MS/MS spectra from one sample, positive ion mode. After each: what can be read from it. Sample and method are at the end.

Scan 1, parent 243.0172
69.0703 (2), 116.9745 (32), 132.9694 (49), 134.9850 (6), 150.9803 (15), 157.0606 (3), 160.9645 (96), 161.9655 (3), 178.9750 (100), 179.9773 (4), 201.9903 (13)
Reads as inorganic or metal-containing ion. Eluted at 0.1 min.

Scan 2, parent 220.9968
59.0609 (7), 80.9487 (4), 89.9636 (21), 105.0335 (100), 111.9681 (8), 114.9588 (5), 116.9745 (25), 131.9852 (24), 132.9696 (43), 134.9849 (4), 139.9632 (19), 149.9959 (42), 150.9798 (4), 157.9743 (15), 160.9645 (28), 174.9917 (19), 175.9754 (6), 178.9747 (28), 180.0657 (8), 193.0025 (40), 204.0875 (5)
Probably not a sample metabolite as such: iron adduct ion, FeC3H9N4O4+. Eluted at 0.1 min.

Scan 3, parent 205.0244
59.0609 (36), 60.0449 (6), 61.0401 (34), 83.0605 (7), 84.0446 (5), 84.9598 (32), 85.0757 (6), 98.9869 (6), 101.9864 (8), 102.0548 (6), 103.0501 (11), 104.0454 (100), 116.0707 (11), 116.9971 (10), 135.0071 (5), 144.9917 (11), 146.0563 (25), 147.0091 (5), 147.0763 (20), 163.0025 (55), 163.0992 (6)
Probably not a sample metabolite as such: calcium adduct ion, CaC3H9N4O4+. Eluted at 0.1 min.

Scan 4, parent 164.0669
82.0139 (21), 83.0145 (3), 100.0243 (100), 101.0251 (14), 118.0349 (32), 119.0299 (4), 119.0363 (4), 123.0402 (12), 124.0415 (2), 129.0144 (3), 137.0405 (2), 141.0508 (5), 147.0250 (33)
Probably not a sample metabolite as such: magnesium adduct ion, MgC6H10N3O+. Eluted at 0.2 min.

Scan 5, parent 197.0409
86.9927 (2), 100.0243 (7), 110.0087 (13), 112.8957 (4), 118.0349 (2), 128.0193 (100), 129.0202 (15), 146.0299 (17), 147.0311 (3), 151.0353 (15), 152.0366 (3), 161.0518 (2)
Probably not a sample metabolite as such: magnesium adduct ion, MgC6H9N2O4+. Eluted at 0.2 min.

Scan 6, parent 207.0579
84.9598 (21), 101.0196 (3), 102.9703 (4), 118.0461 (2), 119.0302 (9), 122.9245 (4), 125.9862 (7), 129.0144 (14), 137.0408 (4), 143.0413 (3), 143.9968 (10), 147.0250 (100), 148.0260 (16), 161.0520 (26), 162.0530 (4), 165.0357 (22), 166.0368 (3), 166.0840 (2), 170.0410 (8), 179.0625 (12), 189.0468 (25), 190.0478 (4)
Neutral losses: H2O to 189.0468, CO to 179.0625, CH2O2 to 161.0520. Eluted at 0.2 min.

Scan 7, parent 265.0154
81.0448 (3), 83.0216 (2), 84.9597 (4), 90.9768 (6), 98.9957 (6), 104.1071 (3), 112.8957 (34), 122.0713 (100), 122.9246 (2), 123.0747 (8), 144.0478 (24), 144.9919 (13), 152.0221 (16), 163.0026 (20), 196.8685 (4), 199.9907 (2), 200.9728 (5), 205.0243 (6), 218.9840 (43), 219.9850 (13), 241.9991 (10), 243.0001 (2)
Reads as inorganic or metal-containing ion. This scan alone may not settle the call. Eluted at 0.3 min.

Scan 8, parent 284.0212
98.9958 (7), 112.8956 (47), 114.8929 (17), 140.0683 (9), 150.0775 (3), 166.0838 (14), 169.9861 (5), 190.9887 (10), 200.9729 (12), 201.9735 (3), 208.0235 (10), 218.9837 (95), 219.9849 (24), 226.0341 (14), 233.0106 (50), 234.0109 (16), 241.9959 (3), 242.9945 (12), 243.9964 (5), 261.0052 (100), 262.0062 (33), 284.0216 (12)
Reads as metal adduct ion. Eluted at 0.3 min.

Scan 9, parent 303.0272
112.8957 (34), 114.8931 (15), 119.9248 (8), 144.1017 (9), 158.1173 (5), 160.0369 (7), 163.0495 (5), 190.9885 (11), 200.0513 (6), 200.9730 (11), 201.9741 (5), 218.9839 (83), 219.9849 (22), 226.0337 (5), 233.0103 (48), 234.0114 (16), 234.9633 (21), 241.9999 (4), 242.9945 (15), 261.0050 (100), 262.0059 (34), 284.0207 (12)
No annotation. Eluted at 0.3 min.

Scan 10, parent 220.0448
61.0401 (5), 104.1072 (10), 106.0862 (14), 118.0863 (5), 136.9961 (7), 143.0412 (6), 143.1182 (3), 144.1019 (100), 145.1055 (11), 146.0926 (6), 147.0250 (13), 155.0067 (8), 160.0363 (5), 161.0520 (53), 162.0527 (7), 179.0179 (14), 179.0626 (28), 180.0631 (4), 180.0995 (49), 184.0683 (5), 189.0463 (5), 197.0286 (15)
Unassigned. Eluted at 0.3 min.

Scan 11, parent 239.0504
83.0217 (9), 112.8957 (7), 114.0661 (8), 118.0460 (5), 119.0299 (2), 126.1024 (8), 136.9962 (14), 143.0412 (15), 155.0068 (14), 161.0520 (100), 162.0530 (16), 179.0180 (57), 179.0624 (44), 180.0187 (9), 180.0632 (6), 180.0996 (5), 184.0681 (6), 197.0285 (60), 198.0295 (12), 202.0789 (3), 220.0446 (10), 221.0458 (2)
Not annotated. Eluted at 0.3 min.

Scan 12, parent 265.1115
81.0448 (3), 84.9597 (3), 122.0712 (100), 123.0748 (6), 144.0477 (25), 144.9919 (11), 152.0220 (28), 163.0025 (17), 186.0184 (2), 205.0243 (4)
Composition C12H17N4OS+; not identified further. Likely class: Diazines. This scan alone may not settle the call. Eluted at 0.3 min.
Peak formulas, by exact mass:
m/z 122.0712 C6H8N3+ (C6H9NOS lost)
m/z 144.0477 C6H10NOS+ (C6H7N3 lost)

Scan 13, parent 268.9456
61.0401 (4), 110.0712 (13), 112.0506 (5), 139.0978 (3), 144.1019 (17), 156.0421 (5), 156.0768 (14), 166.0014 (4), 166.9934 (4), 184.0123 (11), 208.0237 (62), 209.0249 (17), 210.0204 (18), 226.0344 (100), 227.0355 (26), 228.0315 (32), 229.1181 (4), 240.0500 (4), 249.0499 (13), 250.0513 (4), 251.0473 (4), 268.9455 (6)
No confident match or formula. Eluted at 0.3 min.

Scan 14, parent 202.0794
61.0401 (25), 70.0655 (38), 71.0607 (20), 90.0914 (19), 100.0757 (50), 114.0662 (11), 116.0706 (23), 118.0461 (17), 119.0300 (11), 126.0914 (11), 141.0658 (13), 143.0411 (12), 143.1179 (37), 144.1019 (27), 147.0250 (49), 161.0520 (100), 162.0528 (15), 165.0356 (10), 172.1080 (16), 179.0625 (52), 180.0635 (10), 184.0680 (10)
Neutral losses: H2O to 184.0680. By mass alone: 71.0607 C3H7N2+. Eluted at 0.3 min.

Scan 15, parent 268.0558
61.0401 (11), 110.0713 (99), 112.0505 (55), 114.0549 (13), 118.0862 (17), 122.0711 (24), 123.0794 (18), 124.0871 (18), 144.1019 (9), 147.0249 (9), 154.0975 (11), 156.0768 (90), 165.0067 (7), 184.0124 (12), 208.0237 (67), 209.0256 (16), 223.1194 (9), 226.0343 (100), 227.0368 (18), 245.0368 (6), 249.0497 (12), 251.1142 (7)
Ranked ion formulas (unconfirmed): C10H10N3O6+, score 0.19. By mass alone: 156.0768 C6H10N3O2+, 122.0711 C6H8N3+, 114.0549 C5H8NO2+, 112.0505 C4H6N3O+, 110.0713 C5H8N3+. Eluted at 0.3 min.

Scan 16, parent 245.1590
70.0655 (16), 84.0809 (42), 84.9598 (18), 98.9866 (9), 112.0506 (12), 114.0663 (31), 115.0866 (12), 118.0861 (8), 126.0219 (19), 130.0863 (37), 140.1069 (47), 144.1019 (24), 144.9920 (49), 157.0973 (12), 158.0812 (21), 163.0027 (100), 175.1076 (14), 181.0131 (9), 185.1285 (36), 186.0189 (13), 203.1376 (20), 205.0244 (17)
By mass alone: 158.0812 C7H12NO3+, 144.1019 C7H14NO2+, 140.1069 C8H14NO+, 130.0863 C6H12NO2+, 118.0861 C5H12NO2+, 115.0866 C5H11N2O+, 114.0663 C4H8N3O+, 112.0506 C4H6N3O+. Eluted at 0.3 min.

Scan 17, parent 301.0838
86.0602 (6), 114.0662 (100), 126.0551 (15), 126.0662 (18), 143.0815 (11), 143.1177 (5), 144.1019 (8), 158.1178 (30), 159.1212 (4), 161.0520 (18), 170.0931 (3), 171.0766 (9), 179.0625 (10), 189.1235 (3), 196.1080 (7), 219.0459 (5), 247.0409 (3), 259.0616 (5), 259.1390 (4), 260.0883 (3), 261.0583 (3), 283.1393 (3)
By mass alone: 171.0766 C7H11N2O3+, 158.1178 C8H16NO2+, 144.1019 C7H14NO2+, 143.1177 C7H15N2O+, 143.0815 C6H11N2O2+, 126.0551 C6H8NO2+, 86.0602 C4H8NO+. Eluted at 0.3 min.

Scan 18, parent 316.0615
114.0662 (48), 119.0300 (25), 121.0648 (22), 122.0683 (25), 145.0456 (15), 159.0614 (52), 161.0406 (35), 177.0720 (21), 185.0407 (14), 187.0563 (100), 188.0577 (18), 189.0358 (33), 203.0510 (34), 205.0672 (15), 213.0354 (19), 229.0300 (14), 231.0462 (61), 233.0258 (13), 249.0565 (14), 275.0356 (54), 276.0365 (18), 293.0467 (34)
By mass alone: 121.0648 C8H9O+, 114.0662 C4H8N3O+. Eluted at 0.3 min.

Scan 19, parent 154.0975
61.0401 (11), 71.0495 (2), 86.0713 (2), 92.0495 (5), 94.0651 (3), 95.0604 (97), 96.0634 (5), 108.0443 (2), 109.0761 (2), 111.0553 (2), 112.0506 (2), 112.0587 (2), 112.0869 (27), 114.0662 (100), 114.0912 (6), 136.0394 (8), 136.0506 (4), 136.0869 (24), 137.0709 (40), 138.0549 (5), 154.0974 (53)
[M+H]+ of C7H11N3O; best candidate, uncertain: N-Acetylhistamine, CC(=O)NCCc1c[nH]cn1. Eluted at 0.3 min.
Peak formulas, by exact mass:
m/z 92.0495 C6H6N+ (CH6N2O lost)
m/z 95.0604 C5H7N2+ (C2H5NO lost)
m/z 112.0869 C5H10N3+ (C2H2O lost)
m/z 114.0662 C4H8N3O+ (C3H4 lost)
m/z 136.0869 C7H10N3+ (H2O lost)
m/z 137.0709 C7H9N2O+ (NH3 lost)
m/z 154.0974 precursor
Structure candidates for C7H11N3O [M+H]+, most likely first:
N-Acetylhistamine, CC(=O)NCCc1c[nH]cn1 (0.53)
none of these (0.47)

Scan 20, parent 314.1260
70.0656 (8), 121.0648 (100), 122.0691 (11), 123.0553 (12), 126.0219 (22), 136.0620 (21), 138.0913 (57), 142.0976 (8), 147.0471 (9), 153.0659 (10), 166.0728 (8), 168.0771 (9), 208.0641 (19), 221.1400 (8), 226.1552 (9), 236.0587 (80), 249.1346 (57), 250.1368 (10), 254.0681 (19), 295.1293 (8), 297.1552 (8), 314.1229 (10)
By mass alone: 153.0659 C7H9N2O2+, 142.0976 C6H12N3O+, 138.0913 C8H12NO+, 136.0620 C5H6N5+, 123.0553 C6H7N2O+, 121.0648 C8H9O+, 70.0656 C4H8N+. Eluted at 0.4 min.

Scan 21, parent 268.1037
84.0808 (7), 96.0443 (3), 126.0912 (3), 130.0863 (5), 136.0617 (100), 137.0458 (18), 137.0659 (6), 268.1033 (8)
[M+H]+ of C10H13N5O4, probably Adenosine, Nc1ncnc2c1ncn2C1OC(CO)C(O)C1O. Eluted at 0.4 min.
Peak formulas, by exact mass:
m/z 84.0808 C5H10N+ (C5H4N4O4 lost)
m/z 130.0863 C6H12NO2+ (C4H2N4O2 lost)
m/z 136.0617 C5H6N5+ protonated adenine
m/z 137.0458 C5H5N4O+ (C5H9NO3 lost)
m/z 268.1033 precursor
Structure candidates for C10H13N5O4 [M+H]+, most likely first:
Adenosine, Nc1ncnc2c1ncn2C1OC(CO)C(O)C1O (0.70)
none of these (0.30)

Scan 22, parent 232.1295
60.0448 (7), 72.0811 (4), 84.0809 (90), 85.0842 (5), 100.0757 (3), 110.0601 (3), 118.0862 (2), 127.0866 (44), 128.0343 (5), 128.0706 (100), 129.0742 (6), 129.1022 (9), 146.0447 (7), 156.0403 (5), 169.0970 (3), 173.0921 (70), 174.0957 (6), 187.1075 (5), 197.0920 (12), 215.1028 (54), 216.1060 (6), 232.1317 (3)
[M+H]+ of C9H17N3O4; best candidate, uncertain: N-acetylhomocitrulline, CC(=O)NC(CCCCNC(N)=O)C(=O)O. Likely class: Carboxylic acids and derivatives. Eluted at 0.4 min.
Peak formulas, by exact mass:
m/z 60.0448 C2H6NO+ (C7H12N2O3 lost)
m/z 84.0809 C5H10N+ (C4H8N2O4 lost)
m/z 127.0866 C6H11N2O+ (C3H7NO3 lost)
m/z 128.0343 C5H6NO3+ (C4H12N2O lost)
m/z 128.0706 C6H10NO2+ (C3H8N2O2 lost)
m/z 129.1022 C6H13N2O+ (C3H5NO3 lost)
m/z 146.0447 C5H8NO4+ (C4H10N2 lost)
m/z 173.0921 C7H13N2O3+ (C2H5NO lost)
m/z 187.1075 C8H15N2O3+ (CH3NO lost)
m/z 197.0920 C9H13N2O3+ (H2O + NH3 lost)
m/z 215.1028 C9H15N2O4+ (NH3 lost)
m/z 232.1317 precursor
Structure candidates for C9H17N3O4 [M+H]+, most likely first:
N-acetylhomocitrulline, CC(=O)NC(CCCCNC(N)=O)C(=O)O (0.58)
6-acetamido-2-(carbamoylamino)hexanoic acid, CC(=O)NCCCCC(NC(N)=O)C(=O)O (0.04)
none of these (0.38)

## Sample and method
Species: Rattus norvegicus
Instrument: Q Exactive
Preparation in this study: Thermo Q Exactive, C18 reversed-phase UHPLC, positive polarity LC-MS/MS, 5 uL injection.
Method: C18 RP-UHPLC, Q Exactive, positive mode
Material: urine
Keywords: Urine, Plasma, metabolomics
